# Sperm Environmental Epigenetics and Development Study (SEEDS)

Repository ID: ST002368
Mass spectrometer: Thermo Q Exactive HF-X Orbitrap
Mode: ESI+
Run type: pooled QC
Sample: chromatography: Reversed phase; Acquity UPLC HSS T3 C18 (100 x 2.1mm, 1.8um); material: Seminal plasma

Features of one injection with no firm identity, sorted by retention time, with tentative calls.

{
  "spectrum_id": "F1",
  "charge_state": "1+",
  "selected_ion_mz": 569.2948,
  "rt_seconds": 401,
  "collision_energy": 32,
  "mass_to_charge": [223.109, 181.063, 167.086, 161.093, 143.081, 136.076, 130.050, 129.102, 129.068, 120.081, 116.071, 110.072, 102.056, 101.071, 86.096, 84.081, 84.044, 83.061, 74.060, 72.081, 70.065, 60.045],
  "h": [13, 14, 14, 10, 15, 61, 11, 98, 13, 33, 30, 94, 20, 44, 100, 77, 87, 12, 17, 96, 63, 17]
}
Small ions: 167.086 C13H11+, 143.081 C6H11N2O2+, 136.076 C8H10NO+, 130.050 C5H8NO3+, 129.102 C6H13N2O+, 120.081 C8H10N+, 116.071 C5H10NO2+, 110.072 C5H8N3+, 102.056 C4H8NO2+, 101.071 C4H9N2O+, 86.096 C5H12N+, 84.081 C5H10N+, 84.044 C4H6NO+, 83.061 C4H7N2+, 74.060 C3H8NO+, 72.081 C4H10N+, 70.065 C4H8N+, 60.045 C2H6NO+. Often a marker: 136.076 (tyrosine immonium), 120.081 (phenylalanine immonium), 110.072 (histidine immonium); isomers are possible. Ranked ion formulas (unconfirmed): C28H42N4NaO7+ 0.09. The spectrum may be mixed.

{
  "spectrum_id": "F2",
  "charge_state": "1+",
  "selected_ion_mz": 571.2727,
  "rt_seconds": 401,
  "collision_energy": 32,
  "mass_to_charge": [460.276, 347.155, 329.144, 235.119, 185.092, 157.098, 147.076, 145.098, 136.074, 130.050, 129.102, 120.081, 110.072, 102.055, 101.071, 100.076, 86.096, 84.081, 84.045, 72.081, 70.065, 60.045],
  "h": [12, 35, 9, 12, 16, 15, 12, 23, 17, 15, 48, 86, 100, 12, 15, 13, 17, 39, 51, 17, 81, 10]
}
Small ions: 157.098 C7H13N2O2+, 147.076 C5H11N2O3+, 145.098 C6H13N2O2+, 130.050 C5H8NO3+, 129.102 C6H13N2O+, 120.081 C8H10N+, 110.072 C5H8N3+, 102.055 C4H8NO2+, 101.071 C4H9N2O+, 100.076 C5H10NO+, 86.096 C5H12N+, 84.081 C5H10N+, 84.045 C4H6NO+, 72.081 C4H10N+, 70.065 C4H8N+, 60.045 C2H6NO+. Often a marker: 120.081 (phenylalanine immonium), 110.072 (histidine immonium), 86.096 (leucine or isoleucine immonium); isomers are possible. Ranked ion formulas (unconfirmed): C24H39N6O10+ 0.50. The spectrum may be mixed.

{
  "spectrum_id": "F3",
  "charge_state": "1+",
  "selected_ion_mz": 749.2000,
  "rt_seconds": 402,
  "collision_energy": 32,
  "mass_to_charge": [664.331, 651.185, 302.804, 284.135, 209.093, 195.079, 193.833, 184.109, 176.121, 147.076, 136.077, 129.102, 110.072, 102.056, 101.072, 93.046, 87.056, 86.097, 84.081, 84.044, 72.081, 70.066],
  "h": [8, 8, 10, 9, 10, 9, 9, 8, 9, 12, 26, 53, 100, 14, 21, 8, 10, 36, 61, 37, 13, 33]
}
Small ions: 147.076 C5H11N2O3+, 129.102 C6H13N2O+, 110.072 C5H8N3+, 101.072 C4H9N2O+, 87.056 C3H7N2O+, 86.097 C5H12N+, 84.081 C5H10N+, 84.044 C4H6NO+, 72.081 C4H10N+, 70.066 C4H8N+. Often a marker: 110.072 (histidine immonium), 86.097 (leucine or isoleucine immonium), 84.081 (lysine or pipecolate immonium); isomers are possible.

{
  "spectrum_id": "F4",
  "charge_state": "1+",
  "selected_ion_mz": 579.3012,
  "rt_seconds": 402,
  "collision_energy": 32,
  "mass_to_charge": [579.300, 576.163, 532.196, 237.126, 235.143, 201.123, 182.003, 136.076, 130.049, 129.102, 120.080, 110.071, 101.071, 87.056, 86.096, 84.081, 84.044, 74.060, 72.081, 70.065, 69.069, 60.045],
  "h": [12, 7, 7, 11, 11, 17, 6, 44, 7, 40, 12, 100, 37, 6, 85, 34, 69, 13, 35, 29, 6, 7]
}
Small ions: 136.076 C8H10NO+, 129.102 C6H13N2O+, 120.080 C8H10N+, 110.071 C5H8N3+, 101.071 C4H9N2O+, 87.056 C3H7N2O+, 86.096 C5H12N+, 84.081 C5H10N+, 84.044 C4H6NO+, 74.060 C3H8NO+, 72.081 C4H10N+, 70.065 C4H8N+, 60.045 C2H6NO+. Often a marker: 136.076 (tyrosine immonium), 110.071 (histidine immonium), 86.096 (leucine or isoleucine immonium); isomers are possible. The spectrum may be mixed.

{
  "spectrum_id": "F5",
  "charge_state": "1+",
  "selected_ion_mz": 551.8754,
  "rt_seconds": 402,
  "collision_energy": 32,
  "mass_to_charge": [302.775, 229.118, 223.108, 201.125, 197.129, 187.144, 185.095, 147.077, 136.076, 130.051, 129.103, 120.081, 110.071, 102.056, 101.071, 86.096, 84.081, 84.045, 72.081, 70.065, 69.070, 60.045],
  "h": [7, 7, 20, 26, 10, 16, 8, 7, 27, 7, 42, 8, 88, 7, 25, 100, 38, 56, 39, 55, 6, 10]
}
Small ions: 147.077 C5H11N2O3+, 136.076 C8H10NO+, 129.103 C6H13N2O+, 120.081 C8H10N+, 110.071 C5H8N3+, 101.071 C4H9N2O+, 86.096 C5H12N+, 84.081 C5H10N+, 84.045 C4H6NO+, 72.081 C4H10N+, 70.065 C4H8N+, 69.070 C5H9+, 60.045 C2H6NO+. Often a marker: 136.076 (tyrosine immonium), 110.071 (histidine immonium), 86.096 (leucine or isoleucine immonium); isomers are possible. The spectrum may be mixed.

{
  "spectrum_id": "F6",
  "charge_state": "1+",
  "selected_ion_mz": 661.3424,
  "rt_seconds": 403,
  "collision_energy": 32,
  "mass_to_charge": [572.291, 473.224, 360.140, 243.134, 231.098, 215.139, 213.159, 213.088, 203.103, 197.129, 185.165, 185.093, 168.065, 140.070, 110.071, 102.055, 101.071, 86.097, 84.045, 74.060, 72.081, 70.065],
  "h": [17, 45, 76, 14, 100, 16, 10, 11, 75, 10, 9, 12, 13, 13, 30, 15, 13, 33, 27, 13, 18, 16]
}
[M+H]+ of C28H48N6O12; a weak lead is CCC(C)C(NC(=O)C(CCC(=O)O)NC(=O)C(CCC(=O)O)NC(=O)C(NC(=O)C(N)C(C)C)C(C)O)C(=O)NC(C)C(=O)O or something close to it. Estimated probability 0.51. The spectrum may be mixed.
Structure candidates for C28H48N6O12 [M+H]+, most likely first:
  CC(C)CC(NC(=O)C(CCC(=O)O)NC(=O)C(CCC(=O)O)NC(=O)C(N)C(C)O)C(=O)NC(C(=O)NC(C)C(=O)O)C(C)C (in silico) (0.04)
  CCC(C)C(NC(=O)C(CCC(=O)O)NC(=O)C(CCC(=O)O)NC(=O)C(NC(=O)C(N)C(C)C)C(C)O)C(=O)NC(C)C(=O)O (0.04)
  CCC(C)C(NC(=O)C(CCC(=O)O)NC(=O)C(CCC(=O)O)NC(=O)C(N)C(C)O)C(=O)NC(C(=O)NC(C)C(=O)O)C(C)C (in silico) (0.03)
  something else (0.89)
Annotated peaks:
  70.065 C4H8N+
  72.081 C4H10N+
  74.060 C3H8NO+
  84.045 C4H6NO+
  86.097 C5H12N+
  101.071 C4H9N2O+
  102.055 C4H8NO2+
  110.071 C5H8N3+
  140.070 C7H10NO2+
  168.065 C8H10NO3+
  185.093 C8H13N2O3+
  185.165 C10H21N2O+
  197.129 C10H17N2O2+
  203.103 C8H15N2O4+
  215.139 C10H19N2O3+
  231.098 C9H15N2O5+
  243.134 C11H19N2O4+
  360.140 C14H22N3O8+
  473.224 C20H33N4O9+
  572.291 C25H42N5O10+ (C3H7NO2 lost)

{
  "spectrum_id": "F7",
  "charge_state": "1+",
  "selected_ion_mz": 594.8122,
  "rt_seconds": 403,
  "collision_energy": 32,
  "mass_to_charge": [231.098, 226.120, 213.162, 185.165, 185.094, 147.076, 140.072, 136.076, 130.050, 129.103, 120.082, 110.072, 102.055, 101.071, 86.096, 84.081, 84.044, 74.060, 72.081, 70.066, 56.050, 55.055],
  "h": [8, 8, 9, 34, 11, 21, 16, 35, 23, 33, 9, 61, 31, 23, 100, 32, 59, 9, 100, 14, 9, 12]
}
Small ions: 147.076 C5H11N2O3+, 136.076 C8H10NO+, 130.050 C5H8NO3+, 129.103 C6H13N2O+, 110.072 C5H8N3+, 102.055 C4H8NO2+, 101.071 C4H9N2O+, 86.096 C5H12N+, 84.081 C5H10N+, 84.044 C4H6NO+, 74.060 C3H8NO+, 72.081 C4H10N+, 70.066 C4H8N+, 55.055 C4H7+. Often a marker: 136.076 (tyrosine immonium), 110.072 (histidine immonium), 86.096 (leucine or isoleucine immonium); isomers are possible. The spectrum may be mixed.

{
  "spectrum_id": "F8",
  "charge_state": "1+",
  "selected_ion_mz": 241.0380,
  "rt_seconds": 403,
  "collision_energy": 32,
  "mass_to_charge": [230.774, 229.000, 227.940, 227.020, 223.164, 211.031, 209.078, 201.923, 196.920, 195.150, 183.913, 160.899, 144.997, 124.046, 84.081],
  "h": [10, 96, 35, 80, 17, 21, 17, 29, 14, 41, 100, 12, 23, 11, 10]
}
Reads as metal adduct ion. Estimated probability 0.59. The spectrum may be mixed.

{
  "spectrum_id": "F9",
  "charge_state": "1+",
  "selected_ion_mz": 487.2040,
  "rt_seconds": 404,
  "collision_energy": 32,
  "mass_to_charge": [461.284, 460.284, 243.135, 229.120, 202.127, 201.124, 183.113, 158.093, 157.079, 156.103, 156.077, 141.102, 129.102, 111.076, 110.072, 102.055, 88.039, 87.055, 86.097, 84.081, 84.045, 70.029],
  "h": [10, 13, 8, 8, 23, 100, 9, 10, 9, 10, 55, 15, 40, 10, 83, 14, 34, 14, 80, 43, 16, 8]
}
Ion C20H31N4O10+, likely [M+H]+ of C20H30N4O10; structure open. This scan alone may not settle the call. Estimated probability 0.71. The spectrum may be mixed.
Annotated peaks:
  70.029 C3H4NO+
  84.045 C4H6NO+
  84.081 C5H10N+
  86.097 C5H12N+
  87.055 C3H7N2O+
  88.039 C3H6NO2+
  102.055 C4H8NO2+
  110.072 C5H8N3+
  129.102 C6H13N2O+
  141.102 C7H13N2O+
  156.077 C6H10N3O2+
  156.103 C8H14NO2+
  158.093 C6H12N3O2+
  183.113 C9H15N2O2+
  201.124 C9H17N2O3+
  243.135 C11H19N2O4+

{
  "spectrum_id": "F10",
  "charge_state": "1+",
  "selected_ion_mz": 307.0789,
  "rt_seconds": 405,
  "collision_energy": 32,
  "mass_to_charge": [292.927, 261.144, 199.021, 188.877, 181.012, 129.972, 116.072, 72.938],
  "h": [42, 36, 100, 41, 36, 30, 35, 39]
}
Best ion formula, uncertain: C13H16NaO7+. This scan alone may not settle the call.

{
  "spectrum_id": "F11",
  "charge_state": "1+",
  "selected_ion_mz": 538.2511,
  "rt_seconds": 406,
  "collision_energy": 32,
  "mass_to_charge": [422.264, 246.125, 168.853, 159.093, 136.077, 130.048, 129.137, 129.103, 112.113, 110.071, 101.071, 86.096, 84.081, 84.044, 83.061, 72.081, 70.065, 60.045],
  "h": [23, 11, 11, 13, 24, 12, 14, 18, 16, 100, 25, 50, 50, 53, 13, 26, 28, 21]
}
Ion C24H36N5O9+, likely [M+H]+ of C24H35N5O9; structure open. Estimated probability 0.75.
Annotated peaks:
  60.045 C2H6NO+
  70.065 C4H8N+
  72.081 C4H10N+
  83.061 C4H7N2+
  84.044 C4H6NO+
  84.081 C5H10N+
  86.096 C5H12N+
  101.071 C4H9N2O+
  110.071 C5H8N3+
  112.113 C7H14N+
  129.103 C6H13N2O+
  246.125 C13H16N3O2+
  422.264 C22H36N3O5+

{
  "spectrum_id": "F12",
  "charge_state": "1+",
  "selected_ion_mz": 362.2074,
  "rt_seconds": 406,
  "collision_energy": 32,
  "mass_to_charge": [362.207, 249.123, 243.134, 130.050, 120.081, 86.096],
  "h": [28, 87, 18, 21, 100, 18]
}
Best ion formula, uncertain: C19H28N3O4+. Estimated probability 0.66. The spectrum may be mixed.
Annotated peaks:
  86.096 C5H12N+
  120.081 C8H10N+
  130.050 C5H8NO3+
  243.134 C11H19N2O4+
  249.123 C13H17N2O3+
  362.207 C19H28N3O4+ precursor

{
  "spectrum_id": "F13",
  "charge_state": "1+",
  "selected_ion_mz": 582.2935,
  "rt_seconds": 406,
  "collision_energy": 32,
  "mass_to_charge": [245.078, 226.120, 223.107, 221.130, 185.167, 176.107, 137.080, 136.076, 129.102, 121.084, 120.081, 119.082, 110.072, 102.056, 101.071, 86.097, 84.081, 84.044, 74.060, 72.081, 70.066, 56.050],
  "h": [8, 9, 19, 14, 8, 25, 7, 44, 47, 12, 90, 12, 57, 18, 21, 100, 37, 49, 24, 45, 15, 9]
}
Ion C24H42N6NaO9+, likely [M+Na]+ of C24H42N6O9; structure open. What was isolated is the M+1 isotope of that ion. Estimated probability 0.80.

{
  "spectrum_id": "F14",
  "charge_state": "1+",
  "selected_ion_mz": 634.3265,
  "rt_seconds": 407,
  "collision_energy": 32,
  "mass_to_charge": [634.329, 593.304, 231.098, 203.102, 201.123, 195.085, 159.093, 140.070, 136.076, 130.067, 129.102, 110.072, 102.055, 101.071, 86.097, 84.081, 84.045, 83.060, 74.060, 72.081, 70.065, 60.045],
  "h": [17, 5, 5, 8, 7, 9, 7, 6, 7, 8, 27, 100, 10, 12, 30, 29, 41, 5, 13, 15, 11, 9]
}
Small ions: 136.076 C8H10NO+, 129.102 C6H13N2O+, 110.072 C5H8N3+, 102.055 C4H8NO2+, 101.071 C4H9N2O+, 86.097 C5H12N+, 84.081 C5H10N+, 84.045 C4H6NO+, 83.060 C4H7N2+, 74.060 C3H8NO+, 72.081 C4H10N+, 70.065 C4H8N+, 60.045 C2H6NO+. Often a marker: 110.072 (histidine immonium), 86.097 (leucine or isoleucine immonium), 84.081 (lysine or pipecolate immonium); isomers are possible.

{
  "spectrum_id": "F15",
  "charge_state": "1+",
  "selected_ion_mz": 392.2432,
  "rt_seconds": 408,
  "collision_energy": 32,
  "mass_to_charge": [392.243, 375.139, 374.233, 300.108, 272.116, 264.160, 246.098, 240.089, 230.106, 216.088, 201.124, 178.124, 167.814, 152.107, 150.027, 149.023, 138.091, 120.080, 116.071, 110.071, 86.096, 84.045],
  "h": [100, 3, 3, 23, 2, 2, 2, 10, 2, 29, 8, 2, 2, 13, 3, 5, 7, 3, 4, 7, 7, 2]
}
Best ion formula, uncertain: C22H34NO5+. This scan alone may not settle the call.
